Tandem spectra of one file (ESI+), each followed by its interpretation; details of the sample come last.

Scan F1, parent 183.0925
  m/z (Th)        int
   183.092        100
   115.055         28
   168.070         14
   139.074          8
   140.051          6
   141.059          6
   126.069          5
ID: [M+H]+ of C12H10N2; best candidate, uncertain: Harman, Cc1nccc2c1[nH]c1ccccc12. RT 207 s.
Fragment ions: 115.055 C9H7+ (loss of C3H4N2) | 140.051 C10H6N+ (loss of C2H5N) | 168.070 C11H8N2+• | 183.092 precursor
Structure candidates for C12H10N2 [M+H]+, most likely first: Harman, Cc1nccc2c1[nH]c1ccccc12 0.55 | not listed 0.45

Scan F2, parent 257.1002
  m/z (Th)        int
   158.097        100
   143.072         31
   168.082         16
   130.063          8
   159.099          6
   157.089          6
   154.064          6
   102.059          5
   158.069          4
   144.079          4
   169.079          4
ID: Small ions: 143.072 C7H11O3+. RT 244 s.

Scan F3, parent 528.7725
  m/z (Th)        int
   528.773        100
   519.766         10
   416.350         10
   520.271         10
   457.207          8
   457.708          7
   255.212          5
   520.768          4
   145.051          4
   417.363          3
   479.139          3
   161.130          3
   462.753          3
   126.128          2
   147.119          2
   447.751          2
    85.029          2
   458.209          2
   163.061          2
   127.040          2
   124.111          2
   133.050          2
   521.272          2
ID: Small ions: 126.128 C8H16N+, 85.029 C4H5O2+. RT 274 s.

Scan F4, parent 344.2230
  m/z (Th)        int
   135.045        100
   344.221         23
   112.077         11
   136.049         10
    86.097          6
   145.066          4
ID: [M+H]+ of C21H29NO3, probably Piperolein B, O=C(CCCCCCC=Cc1ccc2c(c1)OCO2)N1CCCCC1. Likely class: Benzodioxoles. RT 444 s.
Fragment ions: 86.097 C5H12N+ (*N1CCCCC1) | 112.077 C6H10NO+ (*C(=O)N1CCCCC1) | 135.045 C8H7O2+ | 145.066 C10H9O+ | 344.221 precursor
Structure candidates for C21H29NO3 [M+H]+, most likely first: Piperolein B, O=C(CCCCCCC=Cc1ccc2c(c1)OCO2)N1CCCCC1 0.81 | not listed 0.19

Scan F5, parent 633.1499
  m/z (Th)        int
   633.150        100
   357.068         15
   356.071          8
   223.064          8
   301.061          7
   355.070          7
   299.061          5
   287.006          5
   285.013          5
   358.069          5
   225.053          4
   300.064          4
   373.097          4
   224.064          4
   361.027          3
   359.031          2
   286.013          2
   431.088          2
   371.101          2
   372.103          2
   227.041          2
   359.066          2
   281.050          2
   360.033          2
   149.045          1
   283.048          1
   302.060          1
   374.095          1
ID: Unassigned. RT 572 s.

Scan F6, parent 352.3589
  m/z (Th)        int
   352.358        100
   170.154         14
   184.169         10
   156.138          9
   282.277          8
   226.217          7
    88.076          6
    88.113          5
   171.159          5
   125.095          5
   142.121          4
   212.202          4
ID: Likely amylamine-C18:1, CCCCCCCCC=CCCCCCCCC(=O)NCCCCC or a close isomer (C23H45NO, [M+H]+). RT 577 s.

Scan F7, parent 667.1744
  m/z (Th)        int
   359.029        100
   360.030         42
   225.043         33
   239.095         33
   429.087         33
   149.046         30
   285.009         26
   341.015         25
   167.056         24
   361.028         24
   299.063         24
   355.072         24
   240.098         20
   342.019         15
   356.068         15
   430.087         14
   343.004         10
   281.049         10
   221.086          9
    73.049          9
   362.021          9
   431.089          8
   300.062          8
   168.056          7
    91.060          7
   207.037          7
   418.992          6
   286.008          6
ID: Likely siloxane background ion. RT 603 s.

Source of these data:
Source given for the study: food metagenome
Mass spectrometer: maXis
Preparation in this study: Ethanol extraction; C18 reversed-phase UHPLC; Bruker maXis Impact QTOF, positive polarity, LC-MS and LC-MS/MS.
Sample metadata: extract: ethanol; method: C18 RP-UHPLC, maXis Impact, positive mode; material: food; setting: New York food
Data set: UrbanizationGradient Foods
